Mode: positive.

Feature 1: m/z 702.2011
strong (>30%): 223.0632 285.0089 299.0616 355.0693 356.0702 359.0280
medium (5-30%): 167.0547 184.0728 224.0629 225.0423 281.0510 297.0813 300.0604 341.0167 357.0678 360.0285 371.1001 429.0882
Reads as siloxane background ion. RT = 12.6 min

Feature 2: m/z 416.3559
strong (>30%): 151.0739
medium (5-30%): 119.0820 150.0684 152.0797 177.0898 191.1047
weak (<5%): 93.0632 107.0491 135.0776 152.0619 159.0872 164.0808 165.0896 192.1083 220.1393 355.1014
Ion formula probably C27H46NO2+. A better scan would help confirm this. RT = 14.1 min.
Peaks: 151.0739 C9H11O2+ | 177.0898 C11H13O2+ | 191.1047 C12H15O2+

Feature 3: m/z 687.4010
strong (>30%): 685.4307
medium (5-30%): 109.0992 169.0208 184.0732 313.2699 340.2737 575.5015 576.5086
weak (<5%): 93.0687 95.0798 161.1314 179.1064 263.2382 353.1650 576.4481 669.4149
Ion formula probably C44H56NaO5+. This ion alone may not settle the call. RT = 13.6 min

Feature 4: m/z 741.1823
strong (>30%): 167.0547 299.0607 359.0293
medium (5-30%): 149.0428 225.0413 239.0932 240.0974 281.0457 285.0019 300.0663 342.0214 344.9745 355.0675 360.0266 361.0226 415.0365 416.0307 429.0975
Reads as siloxane background ion. RT = 13.5 min

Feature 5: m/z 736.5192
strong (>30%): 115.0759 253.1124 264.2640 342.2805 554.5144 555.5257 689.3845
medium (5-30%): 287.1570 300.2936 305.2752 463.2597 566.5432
Tentatively the lipid PC 30:1;O2 (C38H74NO10P, [M+H]+). A better scan would help confirm this. RT = 12.3 min.
Peaks: 115.0759 C6H11O2+ | 342.2805 C23H36NO+ | 554.5144 C34H68NO4+

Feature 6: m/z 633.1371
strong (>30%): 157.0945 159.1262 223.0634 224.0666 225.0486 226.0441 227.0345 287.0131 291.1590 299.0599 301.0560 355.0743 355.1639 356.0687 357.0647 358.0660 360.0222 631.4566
Ion formula probably C27H30NaO16+. This ion alone may not settle the call. RT = 11.4 min.
Peaks: 227.0345 C13H7O4+ | 355.0743 C8H19O15+ | 355.1639 C23H24NaO2+

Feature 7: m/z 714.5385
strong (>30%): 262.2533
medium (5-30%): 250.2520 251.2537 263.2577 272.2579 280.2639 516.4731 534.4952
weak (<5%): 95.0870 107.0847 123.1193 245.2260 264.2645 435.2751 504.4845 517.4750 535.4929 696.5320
Ion formula probably C36H76NO12+. This spectrum alone may not be enough to confirm it. RT = 12.3 min.
Peaks: 245.2260 C18H29+ | 250.2520 C17H32N+ | 262.2533 C18H32N+ | 272.2579 C16H34NO2+ | 280.2639 C18H34NO+ | 516.4731 C34H62NO2+ | 696.5320 C36H74NO11+ (H2O lost)

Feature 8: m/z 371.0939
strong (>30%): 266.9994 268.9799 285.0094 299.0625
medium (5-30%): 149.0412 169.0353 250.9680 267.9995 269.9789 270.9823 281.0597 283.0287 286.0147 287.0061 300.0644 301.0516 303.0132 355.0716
Reads as siloxane background ion. RT = 10.0 min

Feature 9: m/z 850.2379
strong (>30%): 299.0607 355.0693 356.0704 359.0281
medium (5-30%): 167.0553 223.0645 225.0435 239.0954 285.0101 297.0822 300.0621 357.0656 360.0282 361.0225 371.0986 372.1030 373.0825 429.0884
Reads as siloxane background ion. RT = 14.3 min

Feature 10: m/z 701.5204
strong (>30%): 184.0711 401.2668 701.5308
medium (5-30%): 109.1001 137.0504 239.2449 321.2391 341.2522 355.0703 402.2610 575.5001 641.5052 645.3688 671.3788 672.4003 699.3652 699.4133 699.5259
Tentatively the lipid PE-Cer 34:0;O3 (C36H75N2O7P, [M+Na]+). This ion alone may not settle the call. RT = 13.7 min.
Peaks: 402.2610 C17H41NO7P+

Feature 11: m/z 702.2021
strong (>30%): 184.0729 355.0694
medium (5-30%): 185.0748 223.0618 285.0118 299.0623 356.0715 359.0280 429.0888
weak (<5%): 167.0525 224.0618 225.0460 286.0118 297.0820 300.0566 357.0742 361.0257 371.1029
Reads as siloxane background ion. RT = 12.6 min

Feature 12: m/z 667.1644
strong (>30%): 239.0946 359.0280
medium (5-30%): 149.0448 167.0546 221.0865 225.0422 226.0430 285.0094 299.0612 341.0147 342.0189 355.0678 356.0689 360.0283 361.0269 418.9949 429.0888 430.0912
Reads as siloxane background ion. RT = 12.6 min

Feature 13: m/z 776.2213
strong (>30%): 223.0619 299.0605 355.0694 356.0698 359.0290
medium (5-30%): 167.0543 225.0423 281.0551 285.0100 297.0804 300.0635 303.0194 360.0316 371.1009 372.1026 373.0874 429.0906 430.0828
Reads as siloxane background ion. RT = 13.5 min

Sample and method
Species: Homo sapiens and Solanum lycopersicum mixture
Instrument: maXis
Preparation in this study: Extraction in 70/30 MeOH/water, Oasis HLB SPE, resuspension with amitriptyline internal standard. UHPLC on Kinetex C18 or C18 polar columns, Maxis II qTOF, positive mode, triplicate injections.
Serum percent: 75
Material: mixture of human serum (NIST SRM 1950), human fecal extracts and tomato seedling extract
Extract: 70/30 methanol/water, SPE Oasis HLB
Study: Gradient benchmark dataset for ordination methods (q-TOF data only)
